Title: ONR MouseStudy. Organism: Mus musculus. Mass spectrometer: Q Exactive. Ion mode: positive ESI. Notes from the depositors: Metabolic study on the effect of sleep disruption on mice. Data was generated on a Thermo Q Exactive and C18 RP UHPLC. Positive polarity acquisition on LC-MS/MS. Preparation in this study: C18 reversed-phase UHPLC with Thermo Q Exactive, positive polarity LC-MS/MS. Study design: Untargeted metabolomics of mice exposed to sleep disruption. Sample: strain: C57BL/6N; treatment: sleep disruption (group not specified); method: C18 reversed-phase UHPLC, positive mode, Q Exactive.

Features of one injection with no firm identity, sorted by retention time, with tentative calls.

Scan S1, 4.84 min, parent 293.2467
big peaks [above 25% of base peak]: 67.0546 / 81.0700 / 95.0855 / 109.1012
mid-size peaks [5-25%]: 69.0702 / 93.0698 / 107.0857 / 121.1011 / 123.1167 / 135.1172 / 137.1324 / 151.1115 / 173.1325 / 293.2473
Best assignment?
Tentatively the lipid FA 18:3 methyl ester (C19H32O2, [M+H]+). (p = 0.59)

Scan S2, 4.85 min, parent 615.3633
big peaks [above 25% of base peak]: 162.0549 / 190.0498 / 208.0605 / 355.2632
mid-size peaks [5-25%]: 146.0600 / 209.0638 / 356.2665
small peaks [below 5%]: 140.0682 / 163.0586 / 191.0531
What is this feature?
Ion formula probably C34H51N2O8+. Likely class: Steroids and steroid derivatives. (p = 0.65)

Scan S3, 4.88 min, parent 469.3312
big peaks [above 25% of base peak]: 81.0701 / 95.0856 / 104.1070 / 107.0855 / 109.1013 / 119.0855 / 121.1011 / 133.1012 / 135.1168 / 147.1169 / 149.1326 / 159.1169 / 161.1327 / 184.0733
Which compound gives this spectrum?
Low-mass fragments fit 161.1327 C12H17+, 159.1169 C12H15+, 149.1326 C11H17+, 133.1012 C10H13+, 109.1013 C8H13+, 107.0855 C8H11+, 104.1070 C5H14NO+, 95.0856 C7H11+. Possible markers: 104.1070 (choline). No formula scored well. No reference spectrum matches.

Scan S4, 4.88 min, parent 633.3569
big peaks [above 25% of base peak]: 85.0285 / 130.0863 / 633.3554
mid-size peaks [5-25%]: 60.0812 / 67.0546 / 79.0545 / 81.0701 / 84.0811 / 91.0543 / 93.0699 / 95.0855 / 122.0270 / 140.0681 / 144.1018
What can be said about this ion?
Low-mass fragments fit 93.0699 C7H9+, 91.0543 C7H7+, 85.0285 C4H5O2+, 84.0811 C5H10N+, 81.0701 C6H9+, 79.0545 C6H7+, 67.0546 C5H7+, 60.0812 C3H10N+. Possible markers: 91.0543 (benzyl or tropylium), 85.0285 (the acylcarnitine marker). No formula scored well. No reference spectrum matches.

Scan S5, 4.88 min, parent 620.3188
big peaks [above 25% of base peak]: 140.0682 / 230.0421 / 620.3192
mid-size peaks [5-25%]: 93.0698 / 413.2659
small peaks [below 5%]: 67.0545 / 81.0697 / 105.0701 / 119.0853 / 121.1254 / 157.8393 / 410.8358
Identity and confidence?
Ion formula probably C29H51NO11P+. Another ion of the same compound would help confirm this. (p = 0.58)

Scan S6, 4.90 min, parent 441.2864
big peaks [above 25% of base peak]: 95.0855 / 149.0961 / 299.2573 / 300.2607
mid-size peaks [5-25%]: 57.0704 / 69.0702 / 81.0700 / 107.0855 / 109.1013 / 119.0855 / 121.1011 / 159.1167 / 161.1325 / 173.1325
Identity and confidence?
Low-mass fragments fit 161.1325 C12H17+, 159.1167 C12H15+, 119.0855 C9H11+, 109.1013 C8H13+, 107.0855 C8H11+, 95.0855 C7H11+, 81.0700 C6H9+, 57.0704 C4H9+. No formula scored well. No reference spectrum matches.

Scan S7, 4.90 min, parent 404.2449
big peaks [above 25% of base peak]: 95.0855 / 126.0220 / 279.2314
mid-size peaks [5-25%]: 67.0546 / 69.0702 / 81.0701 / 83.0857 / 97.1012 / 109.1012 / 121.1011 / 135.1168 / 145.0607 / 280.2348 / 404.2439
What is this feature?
Ion formula probably C20H38NO5S+. (p = 0.68)

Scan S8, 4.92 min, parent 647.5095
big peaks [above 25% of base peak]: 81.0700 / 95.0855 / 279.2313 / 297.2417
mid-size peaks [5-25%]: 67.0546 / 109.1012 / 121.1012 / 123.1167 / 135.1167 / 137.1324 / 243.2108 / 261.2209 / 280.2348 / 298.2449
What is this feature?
Ion formula probably C36H71O9+. Another ion of the same compound would help confirm this. (p = 0.90)

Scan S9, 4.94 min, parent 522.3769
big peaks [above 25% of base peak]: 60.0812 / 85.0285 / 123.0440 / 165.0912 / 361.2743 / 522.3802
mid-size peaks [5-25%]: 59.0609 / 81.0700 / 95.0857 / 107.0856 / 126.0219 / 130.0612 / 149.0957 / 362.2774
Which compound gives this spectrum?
Likely formula C30H51NO6 ([M+H]+, ion C30H52NO6+). (p = 0.81).
Structure candidates for C30H51NO6 [M+H]+, most likely first: C[N+](C)(C)CC(CC(=O)[O-])OC(=O)CCCCCCCCCCCCCCCCc1cc(O)cc(O)c1 (in silico), p=13% | CC(CCCCCCCCCCCCCCc1cc(O)cc(O)c1)C(=O)OC(CC(=O)[O-])C[N+](C)(C)C (in silico), p=4% | something else, p=83%

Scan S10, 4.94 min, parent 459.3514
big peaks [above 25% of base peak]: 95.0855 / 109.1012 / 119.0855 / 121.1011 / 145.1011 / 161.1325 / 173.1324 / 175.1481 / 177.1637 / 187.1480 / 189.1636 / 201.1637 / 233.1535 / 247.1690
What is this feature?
Low-mass fragments fit 173.1324 C13H17+, 161.1325 C12H17+, 145.1011 C11H13+, 119.0855 C9H11+, 109.1012 C8H13+, 95.0855 C7H11+. Tentative formulas, best first: C26H51O4S+ (100% of fragment height); C23H47N4O5+ (100% of fragment height). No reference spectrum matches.

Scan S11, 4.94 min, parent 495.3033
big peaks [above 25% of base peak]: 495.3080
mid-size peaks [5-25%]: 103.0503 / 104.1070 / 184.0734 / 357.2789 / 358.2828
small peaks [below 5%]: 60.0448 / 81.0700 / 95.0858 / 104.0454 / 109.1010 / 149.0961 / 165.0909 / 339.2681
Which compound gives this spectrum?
Low-mass fragments fit 109.1010 C8H13+, 104.1070 C5H14NO+, 95.0858 C7H11+, 81.0700 C6H9+, 60.0448 C2H6NO+. Possible markers: 104.1070 (choline). No formula scored well. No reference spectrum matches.

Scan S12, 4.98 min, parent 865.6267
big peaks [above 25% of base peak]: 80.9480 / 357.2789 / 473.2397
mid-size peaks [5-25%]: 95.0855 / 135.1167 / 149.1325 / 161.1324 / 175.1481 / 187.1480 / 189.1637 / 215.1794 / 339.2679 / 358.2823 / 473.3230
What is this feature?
Ion formula probably C50H86N2NaO8+. Another ion of the same compound would help confirm this. (p = 0.62)

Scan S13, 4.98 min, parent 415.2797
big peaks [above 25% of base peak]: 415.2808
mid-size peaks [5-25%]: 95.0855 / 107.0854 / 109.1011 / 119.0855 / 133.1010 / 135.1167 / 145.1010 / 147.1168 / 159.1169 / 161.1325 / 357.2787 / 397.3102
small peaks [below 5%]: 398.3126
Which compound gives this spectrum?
Likely Deoxycholic acid, CC(CCC(=O)O)C1CCC2C3CCC4CC(O)CCC4(C)C3CC(O)C12C or a close isomer (C24H40O4, [M+Na]+). Likely class: Steroids and steroid derivatives. (p = 0.82).
Structure candidates for C24H40O4 [M+Na]+, most likely first: Deoxycholic acid, CC(CCC(=O)O)C1CCC2C3CCC4CC(O)CCC4(C)C3CC(O)C12C, p=11% | 1beta,3alpha-Dihydroxy-5beta-cholan-24-oic Acid, CC(CCC(=O)O)C1CCC2C3CCC4CC(O)CC(O)C4(C)C3CCC12C, p=10% | CC(CCC(=O)O)C1CCC2C3CCC4CC(O)CCC4(C)C3C(O)CC12C, p=9% | COC(=O)CC(C)C1CCC2C3C(O)CC4CC(O)CCC4(C)C3CCC12C, p=6% | CC(CCC(=O)O)C1CCC2C3C(CCC12C)C1(C)CCCCC1CC3(O)O, p=6% | something else, p=58%

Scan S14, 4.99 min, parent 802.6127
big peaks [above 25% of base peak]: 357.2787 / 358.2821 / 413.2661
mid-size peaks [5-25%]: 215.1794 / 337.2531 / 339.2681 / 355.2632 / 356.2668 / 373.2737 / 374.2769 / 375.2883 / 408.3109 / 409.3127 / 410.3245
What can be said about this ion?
Ion formula probably C48H84NO8+. Another ion of the same compound would help confirm this. (p = 0.84)

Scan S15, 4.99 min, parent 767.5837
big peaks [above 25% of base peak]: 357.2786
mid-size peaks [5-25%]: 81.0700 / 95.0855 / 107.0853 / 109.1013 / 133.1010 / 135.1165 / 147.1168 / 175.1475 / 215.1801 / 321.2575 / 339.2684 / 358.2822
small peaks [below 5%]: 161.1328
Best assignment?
Tentatively CC(CCC(=O)OC1CCC2(C)C(CCC3C2CC(O)C2(C)C(C(C)CCC(=O)O)CCC32)C1)C1CCC2C3CCC4CC(O)CCC4(C)C3CC(O)C12C or a related isomer (C48H78O7, [M+H]+). Likely class: Steroids and steroid derivatives. (p = 0.52).
Structure candidates for C48H78O7 [M+H]+, most likely first: CC(CCC(=O)OC1CCC2(C)C(C1)CC(O)C1C2CCC2(C)C(C(C)CCC(=O)O)CCC12)C1CCC2C3C(O)CC4CC(O)CCC4(C)C3CCC12C, p=12% | CC(CCC(=O)OC1CCC2(C)C(CCC3C2CC(O)C2(C)C(C(C)CCC(=O)O)CCC32)C1)C1CCC2C3CCC4CC(O)CCC4(C)C3CC(O)C12C, p=8% | CC(CCC(=O)O)C1CCC2C3C(O)CC4CC(OC(=O)CCC(C)C5CCC6C7CCC8CC(O)CCC8(C)C7CC(O)C56C)CCC4(C)C3CCC12C, p=3% | CC(CCC(=O)OC1CCC2(C)C(C1)CC(O)C1C2CCC2(C)C(C(C)CCC(=O)O)CCC12)C1CCC2C3CC(O)C4CC(O)CCC4(C)C3CCC12C, p=3% | CC(CCC(=O)OC1CC2CC(O)CCC2(C)C2CCC3(C)C(C(C)CCC(=O)O)CCC3C12)C1CCC2C3C(O)CC4CC(O)CCC4(C)C3CCC12C, p=3% | something else, p=71%

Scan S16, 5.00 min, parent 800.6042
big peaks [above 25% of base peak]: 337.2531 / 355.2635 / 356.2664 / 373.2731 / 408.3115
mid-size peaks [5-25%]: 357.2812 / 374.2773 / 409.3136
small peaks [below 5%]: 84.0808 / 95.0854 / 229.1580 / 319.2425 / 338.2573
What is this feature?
Ion formula probably C48H82NO8+. Another ion of the same compound would help confirm this. (p = 0.76)

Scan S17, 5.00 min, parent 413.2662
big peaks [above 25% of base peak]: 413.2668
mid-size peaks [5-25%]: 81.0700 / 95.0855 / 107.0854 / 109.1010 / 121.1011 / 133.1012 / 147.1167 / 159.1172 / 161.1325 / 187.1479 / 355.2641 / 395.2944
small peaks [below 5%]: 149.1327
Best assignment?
Ion formula probably C24H38NaO4+. (p = 0.74)

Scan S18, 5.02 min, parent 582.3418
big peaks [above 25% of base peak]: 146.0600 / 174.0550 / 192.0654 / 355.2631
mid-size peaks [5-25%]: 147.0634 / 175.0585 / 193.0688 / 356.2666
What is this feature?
Likely formula C34H47NO7 ([M+H]+, ion C34H48NO7+). Likely class: Steroids and steroid derivatives. This scan alone may not settle the call. (p = 0.91).
Structure candidates for C34H47NO7 [M+H]+, most likely first: CC(CCC(=O)O)C1CCC2C3C(O)CC4CC(OC(=O)CC5C(=O)Nc6ccccc65)CCC4(C)C3CC(O)C12C (in silico), p=15% | something else, p=85%

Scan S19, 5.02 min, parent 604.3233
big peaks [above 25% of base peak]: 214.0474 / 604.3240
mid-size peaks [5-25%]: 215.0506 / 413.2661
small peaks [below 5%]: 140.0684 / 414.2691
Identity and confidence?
Ion formula probably C34H47NNaO7+. (p = 0.64).
Structure candidates for C34H47NO7 [M+Na]+, most likely first: CC(CCC(=O)O)C1CCC2C3C(O)CC4CC(OC(=O)CC5C(=O)Nc6ccccc65)CCC4(C)C3CC(O)C12C (in silico), p=23% | something else, p=77%

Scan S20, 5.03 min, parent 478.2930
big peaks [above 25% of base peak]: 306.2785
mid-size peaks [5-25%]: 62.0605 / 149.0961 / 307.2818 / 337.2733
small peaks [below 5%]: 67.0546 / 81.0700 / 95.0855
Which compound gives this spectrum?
Precursor loses C2H8NO4P to 337.2733. Likely formula C23H44NO7P ([M+H]+, ion C23H45NO7P+). Likely class: Glycerophospholipids. (p = 0.89).
Structure candidates for C23H44NO7P [M+H]+, most likely first: GP-NAE 18:2, CCCCCC=CCC=CCCCCCCCC(=O)NCCOP(=O)(O)OCC(O)CO, p=48% | CCCCCC=CCC=CCCCCCCCC(=O)C(CN)OP(=O)(O)OCC(O)CO, p=5% | something else, p=47%

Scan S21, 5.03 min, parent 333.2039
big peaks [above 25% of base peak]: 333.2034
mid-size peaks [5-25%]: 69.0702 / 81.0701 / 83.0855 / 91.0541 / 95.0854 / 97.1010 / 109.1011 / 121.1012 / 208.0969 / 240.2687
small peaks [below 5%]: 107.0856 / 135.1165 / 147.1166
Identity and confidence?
Ion formula probably C18H30NaO4+. (p = 0.59)

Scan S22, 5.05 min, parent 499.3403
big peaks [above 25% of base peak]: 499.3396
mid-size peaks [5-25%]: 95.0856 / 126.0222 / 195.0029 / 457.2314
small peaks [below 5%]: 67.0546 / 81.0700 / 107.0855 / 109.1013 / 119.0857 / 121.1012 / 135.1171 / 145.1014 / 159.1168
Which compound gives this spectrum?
Ion formula probably C29H48NaO5+. This scan alone may not settle the call. (p = 0.72)

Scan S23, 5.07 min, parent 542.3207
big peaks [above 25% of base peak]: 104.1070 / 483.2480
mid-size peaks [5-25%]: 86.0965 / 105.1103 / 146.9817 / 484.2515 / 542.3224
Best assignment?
Precursor loses C3H9N to 483.2480. Likely formula C26H50NO7P ([M+Na]+, ion C26H50NNaO7P+). Likely class: Glycerophospholipids. (p = 0.97)

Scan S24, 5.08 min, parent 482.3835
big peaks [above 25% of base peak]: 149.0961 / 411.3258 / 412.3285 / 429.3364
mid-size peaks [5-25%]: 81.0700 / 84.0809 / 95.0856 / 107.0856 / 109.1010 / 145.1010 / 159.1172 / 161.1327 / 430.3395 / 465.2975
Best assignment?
Likely formula C28H48O5 ([M+NH4]+, ion C28H52NO5+). Likely class: Steroids and steroid derivatives. This scan alone may not settle the call. (p = 0.91).
Structure candidates for C28H48O5 [M+NH4]+, most likely first: CC(CCC(C)C1CCC2C3C(O)CC4CC(O)CCC4(C)C3CC(O)C12C)C(C)C(=O)O, p=4% | CCC1C(O)C2C3CCC(C(C)CC(C)C(=O)O)C3(C)C(O)CC2C2(C)CCC(O)CC12C, p=4% | CCC1C2CC(O)CCC2(C)C2CC(O)C3(C)C(C(C)CC(C)C(=O)O)CCC3C2C1(C)O, p=3% | something else, p=89%

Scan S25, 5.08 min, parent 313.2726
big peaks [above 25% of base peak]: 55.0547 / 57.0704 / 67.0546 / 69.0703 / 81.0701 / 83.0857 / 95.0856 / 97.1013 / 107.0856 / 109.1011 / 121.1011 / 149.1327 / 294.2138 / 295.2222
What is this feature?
Composition C19H37O3+; not identified further. Likely class: Fatty Acyls. (p = 1.00).
Structure candidates for C19H36O3 [M+H]+, most likely first: CCCCCCCCC1OC1CCCCCCCC(=O)OC, p=11% | something else, p=89%

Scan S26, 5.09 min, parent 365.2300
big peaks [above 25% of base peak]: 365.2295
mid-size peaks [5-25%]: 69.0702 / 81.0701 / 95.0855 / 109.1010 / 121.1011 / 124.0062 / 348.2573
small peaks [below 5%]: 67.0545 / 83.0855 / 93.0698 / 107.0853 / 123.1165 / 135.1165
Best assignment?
Low-mass fragments fit 135.1165 C10H15+, 123.1165 C9H15+, 109.1010 C8H13+, 95.0855 C7H11+, 83.0855 C6H11+, 81.0701 C6H9+, 69.0702 C5H9+, 67.0545 C5H7+. No formula scored well. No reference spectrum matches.

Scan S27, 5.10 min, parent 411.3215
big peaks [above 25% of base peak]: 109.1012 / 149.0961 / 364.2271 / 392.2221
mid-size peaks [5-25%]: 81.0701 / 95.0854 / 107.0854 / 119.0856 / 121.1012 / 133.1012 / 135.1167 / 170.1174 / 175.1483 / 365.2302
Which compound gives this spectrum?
Low-mass fragments fit 135.1167 C10H15+, 133.1012 C10H13+, 119.0856 C9H11+, 109.1012 C8H13+, 107.0854 C8H11+, 95.0854 C7H11+, 81.0701 C6H9+. No formula scored well. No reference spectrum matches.

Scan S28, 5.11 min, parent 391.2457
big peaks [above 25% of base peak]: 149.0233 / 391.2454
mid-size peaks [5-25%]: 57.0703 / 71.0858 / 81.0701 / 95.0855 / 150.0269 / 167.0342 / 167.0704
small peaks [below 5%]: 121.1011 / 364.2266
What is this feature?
Likely formula C21H36O5 ([M+Na]+, ion C21H36NaO5+). This scan alone may not settle the call. (p = 0.88)

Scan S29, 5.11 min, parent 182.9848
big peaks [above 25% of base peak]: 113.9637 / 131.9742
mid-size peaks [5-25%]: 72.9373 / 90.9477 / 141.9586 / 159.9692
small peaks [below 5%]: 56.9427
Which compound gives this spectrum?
Reads as inorganic or metal-containing ion. (p = 0.80)
